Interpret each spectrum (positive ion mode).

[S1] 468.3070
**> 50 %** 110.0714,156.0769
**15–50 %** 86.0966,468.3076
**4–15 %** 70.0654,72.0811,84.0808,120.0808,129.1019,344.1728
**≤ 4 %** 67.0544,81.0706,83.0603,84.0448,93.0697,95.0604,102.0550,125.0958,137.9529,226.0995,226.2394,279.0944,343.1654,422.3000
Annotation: Tentative composition C24H42N3O6+. This scan alone may not settle the call. (p = 0.74). Eluted at 220 s.
Peaks:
- 468.3076 = C24H42N3O6+ precursor
- 156.0769 = C6H10N3O2+
- 120.0808 = C8H10N+
- 110.0714 = C5H8N3+
- 86.0966 = C5H12N+
- 84.0808 = C5H10N+
- 72.0811 = C4H10N+
- 70.0654 = C4H8N+

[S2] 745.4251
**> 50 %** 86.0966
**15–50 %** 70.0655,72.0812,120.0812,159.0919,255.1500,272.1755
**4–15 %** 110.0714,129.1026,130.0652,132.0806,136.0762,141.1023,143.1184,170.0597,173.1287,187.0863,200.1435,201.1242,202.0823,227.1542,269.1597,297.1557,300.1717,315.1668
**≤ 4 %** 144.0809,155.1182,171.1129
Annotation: Tentative composition C36H57N8O9+. (p = 0.53). Eluted at 220 s.
Peaks:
- 300.1717 = C17H22N3O2+
- 272.1755 = C16H22N3O+
- 255.1500 = C16H19N2O+
- 227.1542 = C15H19N2+
- 202.0823 = C7H12N3O4+
- 201.1242 = C9H17N2O3+
- 200.1435 = C14H18N+
- 187.0863 = C11H11N2O+
- 173.1287 = C8H17N2O2+
- 170.0597 = C11H8NO+
- 159.0919 = C10H11N2+
- 143.1184 = C7H15N2O+
- 141.1023 = C7H13N2O+
- 136.0762 = C8H10NO+
- 132.0806 = C9H10N+
- 130.0652 = C9H8N+
- 120.0812 = C8H10N+
- 110.0714 = C5H8N3+
- 86.0966 = C5H12N+
- 72.0812 = C4H10N+
- 70.0655 = C4H8N+

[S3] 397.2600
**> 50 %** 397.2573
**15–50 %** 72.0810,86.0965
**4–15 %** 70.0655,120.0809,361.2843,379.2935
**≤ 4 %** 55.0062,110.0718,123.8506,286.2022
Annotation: Tentative formulas, best first: C23H33N4O2+ (score 0.53, explains 64%). Top candidate: [M+H]+ of C23H32N4O2. Assuming C23H33N4O2+: fragments: 120.0809 C8H10N+, 110.0718 C5H8N3+, 86.0965 C5H12N+, 72.0810 C4H10N+, 70.0655 C4H8N+. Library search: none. Eluted at 223 s.

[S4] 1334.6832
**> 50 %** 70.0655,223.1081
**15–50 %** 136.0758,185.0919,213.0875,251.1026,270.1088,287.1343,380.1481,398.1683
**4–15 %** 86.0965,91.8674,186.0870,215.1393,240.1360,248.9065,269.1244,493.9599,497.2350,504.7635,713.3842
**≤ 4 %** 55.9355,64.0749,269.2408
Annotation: Low-mass fragments fit 136.0758 C8H10NO+, 86.0965 C5H12N+, 70.0655 C4H8N+. Possible markers: 136.0758 (tyrosine immonium), 70.0655 (proline immonium). Formula: undetermined. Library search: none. Eluted at 224 s.

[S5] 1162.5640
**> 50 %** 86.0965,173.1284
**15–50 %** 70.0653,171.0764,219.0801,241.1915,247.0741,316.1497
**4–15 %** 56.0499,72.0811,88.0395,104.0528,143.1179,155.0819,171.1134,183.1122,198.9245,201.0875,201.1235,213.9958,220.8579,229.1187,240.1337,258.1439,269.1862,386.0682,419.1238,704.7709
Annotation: Low-mass fragments fit 173.1284 C8H17N2O2+, 171.0764 C7H11N2O3+, 155.0819 C7H11N2O2+, 143.1179 C7H15N2O+, 88.0395 C3H6NO2+, 86.0965 C5H12N+, 72.0811 C4H10N+, 70.0653 C4H8N+. Possible markers: 86.0965 (leucine or isoleucine immonium), 70.0653 (proline immonium). Formula: undetermined. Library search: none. Eluted at 224 s.

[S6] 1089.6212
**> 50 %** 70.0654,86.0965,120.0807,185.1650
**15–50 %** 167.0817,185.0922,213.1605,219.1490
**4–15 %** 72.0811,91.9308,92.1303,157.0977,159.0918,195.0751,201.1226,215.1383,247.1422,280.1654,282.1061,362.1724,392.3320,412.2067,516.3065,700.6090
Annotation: Ion C52H85N10O15+, likely [M+H]+ of C52H84N10O15; structure open. (p = 0.73). Eluted at 225 s.
Peaks:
- 392.3320 = C28H42N+
- 280.1654 = C14H22N3O3+
- 247.1422 = C10H15N8+
- 219.1490 = C13H19N2O+
- 215.1383 = C10H19N2O3+
- 213.1605 = C11H21N2O2+
- 201.1226 = C9H17N2O3+
- 185.1650 = C10H21N2O+
- 185.0922 = C8H13N2O3+
- 167.0817 = C8H11N2O2+
- 159.0918 = C10H11N2+
- 157.0977 = C7H13N2O2+
- 120.0807 = C8H10N+
- 86.0965 = C5H12N+
- 72.0811 = C4H10N+
- 70.0654 = C4H8N+

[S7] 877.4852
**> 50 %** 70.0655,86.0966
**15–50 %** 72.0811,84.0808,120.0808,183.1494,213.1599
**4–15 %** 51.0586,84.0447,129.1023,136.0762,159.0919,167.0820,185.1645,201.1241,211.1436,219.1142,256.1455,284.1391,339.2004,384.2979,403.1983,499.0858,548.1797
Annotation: Tentatively Spinorphin, CC(C)CC(N)C(=O)NC(C(=O)NC(C(=O)NC(Cc1ccc(O)cc1)C(=O)N1CCCC1C(=O)NC(Cc1c[nH]c2ccccc12)C(=O)NC(C(=O)O)C(C)O)C(C)C)C(C)C or a related isomer (C45H64N8O10, [M+H]+). This scan alone may not settle the call. (p = 0.58). Eluted at 226 s.
Peaks:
- 499.0858 = C20H15N6O10+
- 384.2979 = C19H38N5O3+
- 284.1391 = C16H18N3O2+
- 213.1599 = C11H21N2O2+
- 211.1436 = C11H19N2O2+
- 201.1241 = C9H17N2O3+
- 185.1645 = C10H21N2O+
- 183.1494 = C10H19N2O+
- 167.0820 = C8H11N2O2+
- 159.0919 = C10H11N2+
- 136.0762 = C8H10NO+
- 120.0808 = C8H10N+
- 86.0966 = C5H12N+
- 84.0808 = C5H10N+
- 84.0447 = C4H6NO+
- 72.0811 = C4H10N+
- 70.0655 = C4H8N+
Possible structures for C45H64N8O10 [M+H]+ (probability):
- Spinorphin, CC(C)CC(N)C(=O)NC(C(=O)NC(C(=O)NC(Cc1ccc(O)cc1)C(=O)N1CCCC1C(=O)NC(Cc1c[nH]c2ccccc12)C(=O)NC(C(=O)O)C(C)O)C(C)C)C(C)C 0.58
- something else 0.42

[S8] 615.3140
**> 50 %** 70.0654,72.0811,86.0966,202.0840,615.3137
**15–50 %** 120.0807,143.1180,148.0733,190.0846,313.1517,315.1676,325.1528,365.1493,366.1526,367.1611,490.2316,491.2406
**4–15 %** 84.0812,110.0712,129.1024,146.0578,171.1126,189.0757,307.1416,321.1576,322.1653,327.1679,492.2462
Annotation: Tentatively Urobilinogen, CCC1=C(C)C(Cc2[nH]c(Cc3[nH]c(CC4NC(=O)C(C)=C4CC)c(C)c3CCC(=O)O)c(CCC(=O)O)c2C)NC1=O (C33H44N4O6, [M+Na]+). Class: Tetrapyrroles and derivatives. (p = 0.55). Eluted at 227 s.
Peaks:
- 615.3137 = C33H44N4NaO6+ precursor
- 492.2462 = C26H35N3NaO5+ (C7H9NO lost)
- 491.2406 = C28H36NaO6+ (C5H8N4 lost)
- 490.2316 = C26H33N3NaO5+ (C7H11NO lost)
- 367.1611 = C16H23N4O6+
- 365.1493 = C21H21N2O4+
- 325.1528 = C17H22N2NaO3+
- 322.1653 = C17H24NO5+
- 321.1576 = C18H22N2NaO2+
- 202.0840 = C10H13NNaO2+
- 190.0846 = C9H13NNaO2+
- 171.1126 = C8H15N2O2+
- 148.0733 = C7H11NNaO+
- 146.0578 = C7H9NNaO+
- 143.1180 = C7H15N2O+
- 120.0807 = C8H10N+
- 110.0712 = C5H8N3+
- 86.0966 = C5H12N+
- 84.0812 = C5H10N+
- 72.0811 = C4H10N+
- 70.0654 = C4H8N+
Possible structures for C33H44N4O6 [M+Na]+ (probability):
- Urobilinogen, CCC1=C(C)C(Cc2[nH]c(Cc3[nH]c(CC4NC(=O)C(C)=C4CC)c(C)c3CCC(=O)O)c(CCC(=O)O)c2C)NC1=O 0.55
- CCC1=C(C)C(Cc2[nH]c(Cc3[nH]c(CC4NC(=O)C(CC)=C4C)c(C)c3CCC(=O)O)c(CCC(=O)O)c2C)NC1=O 0.09
- something else 0.36

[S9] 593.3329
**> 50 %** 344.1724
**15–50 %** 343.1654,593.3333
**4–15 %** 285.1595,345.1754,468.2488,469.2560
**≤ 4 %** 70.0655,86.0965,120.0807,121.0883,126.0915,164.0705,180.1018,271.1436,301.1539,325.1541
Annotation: Ion C33H45N4O6+, likely [M+H]+ of C33H44N4O6; structure open. (p = 0.74). Eluted at 227 s.
Peaks:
- 593.3333 = C33H45N4O6+ precursor
- 468.2488 = C26H34N3O5+ (C7H11NO lost)
- 344.1724 = C19H24N2O4+•
- 343.1654 = C19H23N2O4+
- 285.1595 = C17H21N2O2+
Possible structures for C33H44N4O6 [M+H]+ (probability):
- CCC1=C(C)C(Cc2[nH]c(C=C3N=C(CC4NC(=O)C(C)C4CC)C(C)=C3CCC(=O)O)c(CCC(=O)O)c2C)NC1=O (in silico) 0.16
- something else 0.84

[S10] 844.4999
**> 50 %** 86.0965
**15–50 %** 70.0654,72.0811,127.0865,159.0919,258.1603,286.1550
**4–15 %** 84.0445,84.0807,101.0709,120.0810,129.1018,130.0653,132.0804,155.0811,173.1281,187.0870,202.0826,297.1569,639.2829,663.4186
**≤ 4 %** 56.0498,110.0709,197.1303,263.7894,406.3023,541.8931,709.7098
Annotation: Low-mass fragments fit 159.0919 C10H11N2+, 132.0804 C9H10N+, 127.0865 C6H11N2O+, 120.0810 C8H10N+, 86.0965 C5H12N+, 84.0445 C4H6NO+, 72.0811 C4H10N+, 70.0654 C4H8N+. Possible markers: 159.0919 (tryptophan immonium), 86.0965 (leucine or isoleucine immonium), 70.0654 (proline immonium). Formula: undetermined. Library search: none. Eluted at 228 s.

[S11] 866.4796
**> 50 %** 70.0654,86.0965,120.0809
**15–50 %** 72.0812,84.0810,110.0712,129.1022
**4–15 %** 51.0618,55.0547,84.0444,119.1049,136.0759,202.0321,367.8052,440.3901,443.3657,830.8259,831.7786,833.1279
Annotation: Low-mass fragments fit 136.0759 C8H10NO+, 120.0809 C8H10N+, 110.0712 C5H8N3+, 86.0965 C5H12N+, 84.0810 C5H10N+, 84.0444 C4H6NO+, 72.0812 C4H10N+, 70.0654 C4H8N+, 55.0547 C4H7+. Possible markers: 120.0809 (phenylalanine immonium), 110.0712 (histidine immonium), 86.0965 (leucine or isoleucine immonium). Formula: undetermined. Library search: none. Eluted at 228 s.

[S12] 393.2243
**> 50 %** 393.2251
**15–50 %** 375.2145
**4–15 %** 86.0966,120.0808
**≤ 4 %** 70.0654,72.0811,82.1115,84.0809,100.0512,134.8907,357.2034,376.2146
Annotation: Neutral losses: H2O to 375.2145. Low-mass fragments fit 120.0808 C8H10N+, 86.0966 C5H12N+, 72.0811 C4H10N+, 70.0654 C4H8N+. Possible markers: 120.0808 (phenylalanine immonium), 86.0966 (leucine or isoleucine immonium). Formula: undetermined. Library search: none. Eluted at 228 s.

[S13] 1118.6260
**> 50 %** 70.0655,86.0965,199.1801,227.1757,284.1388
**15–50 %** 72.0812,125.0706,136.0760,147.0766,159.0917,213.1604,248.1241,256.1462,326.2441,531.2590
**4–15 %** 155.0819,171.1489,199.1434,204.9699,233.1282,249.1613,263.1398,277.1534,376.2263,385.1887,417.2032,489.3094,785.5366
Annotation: Ion C56H84N11O13+, likely [M+H]+ of C56H83N11O13; structure open. Class: Polypeptides. (p = 0.74). Eluted at 228 s.
Peaks:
- 326.2441 = C17H32N3O3+
- 284.1388 = C16H18N3O2+
- 263.1398 = C14H19N2O3+
- 256.1462 = C17H20O2+•
- 248.1241 = C9H18N3O5+
- 233.1282 = C13H17N2O2+
- 227.1757 = C12H23N2O2+
- 213.1604 = C11H21N2O2+
- 199.1801 = C11H23N2O+
- 199.1434 = C10H19N2O2+
- 171.1489 = C9H19N2O+
- 159.0917 = C10H11N2+
- 155.0819 = C7H11N2O2+
- 147.0766 = C5H11N2O3+
- 136.0760 = C8H10NO+
- 125.0706 = C6H9N2O+
- 86.0965 = C5H12N+
- 72.0812 = C4H10N+
- 70.0655 = C4H8N+
Possible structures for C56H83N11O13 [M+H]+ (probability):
- CC(C)CC(N)C(=O)NC(CC(C)C)C(=O)NC(C(=O)NC(C(=O)NC(Cc1ccc(O)cc1)C(=O)N1CCCC1C(=O)NC(Cc1c[nH]c2ccccc12)C(=O)NC(C(=O)NC(CCC(N)=O)C(=O)O)C(C)O)C(C)C)C(C)C (in silico) 0.16
- something else 0.84

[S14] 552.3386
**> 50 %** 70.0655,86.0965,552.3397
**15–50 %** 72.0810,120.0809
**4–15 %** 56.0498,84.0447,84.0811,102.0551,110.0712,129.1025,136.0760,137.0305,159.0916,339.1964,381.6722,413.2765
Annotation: Tentative composition C27H46N5O7+. Another ion of the same compound would help confirm this. (p = 0.53). Eluted at 229 s.
Peaks:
- 552.3397 = C27H46N5O7+ precursor
- 413.2765 = C20H37N4O5+ (C7H9NO2 lost)
- 159.0916 = C10H11N2+
- 136.0760 = C8H10NO+
- 120.0809 = C8H10N+
- 110.0712 = C5H8N3+
- 102.0551 = C4H8NO2+
- 86.0965 = C5H12N+
- 84.0811 = C5H10N+
- 84.0447 = C4H6NO+
- 72.0810 = C4H10N+
- 70.0655 = C4H8N+
- 56.0498 = C3H6N+

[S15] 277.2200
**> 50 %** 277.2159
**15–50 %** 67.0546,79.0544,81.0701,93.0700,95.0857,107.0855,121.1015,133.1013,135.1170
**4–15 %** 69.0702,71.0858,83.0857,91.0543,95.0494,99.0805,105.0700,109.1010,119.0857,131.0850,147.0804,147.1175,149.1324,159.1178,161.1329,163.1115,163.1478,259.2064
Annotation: Low-mass fragments fit 71.0858 C5H11+, 69.0702 C5H9+, 67.0546 C5H7+. Tentative formulas, best first: C15H33O2S+ (score 0.19, explains 90%). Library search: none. Eluted at 229 s.

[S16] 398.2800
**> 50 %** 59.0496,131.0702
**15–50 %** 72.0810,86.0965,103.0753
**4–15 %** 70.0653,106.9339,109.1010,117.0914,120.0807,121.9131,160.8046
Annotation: Low-mass fragments fit 131.0702 C6H11O3+, 120.0807 C8H10N+, 117.0914 C6H13O2+, 109.1010 C8H13+, 103.0753 C5H11O2+, 86.0965 C5H12N+, 72.0810 C4H10N+, 70.0653 C4H8N+, 59.0496 C3H7O+. Possible markers: 86.0965 (leucine or isoleucine immonium). Formula: undetermined. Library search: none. Eluted at 232 s.

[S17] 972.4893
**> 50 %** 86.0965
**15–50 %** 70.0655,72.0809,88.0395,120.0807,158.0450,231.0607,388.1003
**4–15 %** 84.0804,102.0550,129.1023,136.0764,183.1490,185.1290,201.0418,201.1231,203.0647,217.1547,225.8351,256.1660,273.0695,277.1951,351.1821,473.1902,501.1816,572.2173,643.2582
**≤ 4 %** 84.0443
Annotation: Tentative composition C50H67N8O12+. What was isolated is the M+1 isotope of that ion. (p = 0.56). Eluted at 232 s.

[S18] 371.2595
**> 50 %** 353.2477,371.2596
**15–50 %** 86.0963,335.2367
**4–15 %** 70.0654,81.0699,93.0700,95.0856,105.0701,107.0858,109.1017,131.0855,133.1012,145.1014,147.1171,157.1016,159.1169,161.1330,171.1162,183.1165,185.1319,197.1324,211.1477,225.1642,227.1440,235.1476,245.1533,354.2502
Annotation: Low-mass fragments fit 171.1162 C13H15+, 159.1169 C12H15+, 157.1016 C12H13+, 147.1171 C11H15+, 145.1014 C11H13+, 133.1012 C10H13+, 131.0855 C10H11+, 107.0858 C8H11+, 95.0856 C7H11+, 93.0700 C7H9+, 86.0963 C5H12N+, 81.0699 C6H9+, 70.0654 C4H8N+. Possible markers: 86.0963 (leucine or isoleucine immonium). Formula: undetermined. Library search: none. Eluted at 232 s.

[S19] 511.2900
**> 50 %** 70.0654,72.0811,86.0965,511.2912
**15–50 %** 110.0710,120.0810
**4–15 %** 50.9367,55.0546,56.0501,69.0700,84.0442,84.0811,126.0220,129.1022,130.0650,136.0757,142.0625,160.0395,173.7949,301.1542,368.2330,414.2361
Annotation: Tentative composition C26H40N4NaO5+. (p = 0.54). Eluted at 233 s.
Peaks:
- 511.2912 = C26H40N4NaO5+ precursor
- 414.2361 = C21H33N3NaO4+ (C5H7NO lost)
- 368.2330 = C22H30N3O2+ (C4H10NNaO3 lost)
- 301.1542 = C17H21N2O3+
- 160.0395 = C9H6NO2+
- 142.0625 = C8H9NNa+
- 136.0757 = C8H10NO+
- 130.0650 = C9H8N+
- 120.0810 = C8H10N+
- 110.0710 = C5H8N3+
- 86.0965 = C5H12N+
- 84.0811 = C5H10N+
- 84.0442 = C4H6NO+
- 72.0811 = C4H10N+
- 70.0654 = C4H8N+
- 69.0700 = C5H9+
- 56.0501 = C3H6N+
- 55.0546 = C4H7+

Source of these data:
Species: Mus musculus
MS platform: Q Exactive
Extract: methanol-water (1:1)
Method: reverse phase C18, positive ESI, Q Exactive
Material: colon
Project: ABX 3D Mouse Plates 1-16
